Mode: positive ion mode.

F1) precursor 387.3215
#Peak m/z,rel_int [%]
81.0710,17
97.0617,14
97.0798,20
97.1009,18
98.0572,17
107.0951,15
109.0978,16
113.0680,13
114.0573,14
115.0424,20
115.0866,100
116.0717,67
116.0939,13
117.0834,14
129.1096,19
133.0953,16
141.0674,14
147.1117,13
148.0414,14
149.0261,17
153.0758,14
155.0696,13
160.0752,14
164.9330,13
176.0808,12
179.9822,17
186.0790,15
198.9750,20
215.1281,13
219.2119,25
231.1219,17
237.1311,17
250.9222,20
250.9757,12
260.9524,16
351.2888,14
By mass alone: 147.1117 C6H15N2O2+, 115.0866 C5H11N2O+, 97.1009 C7H13+. Formula: undetermined. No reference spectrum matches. tR 6.0 min.

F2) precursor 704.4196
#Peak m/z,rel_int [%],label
230.1105,10,
245.1136,16,
247.9648,9,
247.9957,10,
267.2583,14,
292.2323,17,
302.2120,11,C19H28NO2+
320.1117,10,
351.0316,12,
351.1508,11,
354.1299,10,
362.9567,11,
363.3090,13,C20H43O5+
397.0816,10,
403.2135,12,C16H35O11+
413.2709,11,C19H41O9+
416.2466,10,C17H38NO10+
423.1577,11,
446.0529,11,
448.2767,11,
454.0233,10,
460.3055,16,
467.1946,10,
478.2554,20,
480.2645,10,
528.9886,16,
552.3674,15,
564.4826,10,
591.3315,11,
592.3170,11,
593.3318,9,
614.2771,10,
623.6493,13,
667.3773,12,
702.4012,9,
704.4210,100,C33H63NNaO13+ (precursor)
Ion formula probably C33H63NNaO13+. Another ion of the same compound would help confirm this. tR 7.2 min.

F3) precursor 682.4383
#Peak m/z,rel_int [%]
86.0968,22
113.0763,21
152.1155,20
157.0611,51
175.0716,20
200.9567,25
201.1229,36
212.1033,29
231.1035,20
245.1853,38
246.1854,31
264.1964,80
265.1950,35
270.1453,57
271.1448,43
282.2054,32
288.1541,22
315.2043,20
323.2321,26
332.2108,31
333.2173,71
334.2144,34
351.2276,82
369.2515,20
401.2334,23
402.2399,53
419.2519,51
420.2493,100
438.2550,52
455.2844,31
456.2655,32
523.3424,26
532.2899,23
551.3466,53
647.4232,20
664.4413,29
Ion formula probably C33H64NO13+. Another ion of the same compound would help confirm this. tR 7.2 min.

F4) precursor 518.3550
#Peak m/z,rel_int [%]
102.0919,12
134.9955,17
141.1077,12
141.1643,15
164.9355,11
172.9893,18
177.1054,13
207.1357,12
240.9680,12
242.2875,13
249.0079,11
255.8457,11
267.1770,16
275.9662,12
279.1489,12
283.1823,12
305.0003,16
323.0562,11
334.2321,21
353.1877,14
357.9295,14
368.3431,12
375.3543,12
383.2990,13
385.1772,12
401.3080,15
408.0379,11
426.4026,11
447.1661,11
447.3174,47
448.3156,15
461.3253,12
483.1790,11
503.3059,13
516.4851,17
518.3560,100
By mass alone: 141.1643 C10H21+, 102.0919 C5H12NO+. Formula: undetermined. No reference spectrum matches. tR 7.4 min.

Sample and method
Species named by the depositors: Homo sapiens
Acquired on: maXis
Preparation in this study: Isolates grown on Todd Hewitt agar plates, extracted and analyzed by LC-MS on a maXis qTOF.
Medium: Todd Hewitt agar
Material: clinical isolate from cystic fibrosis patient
Title: CF Strains Todd Hewitt Agar
Accession: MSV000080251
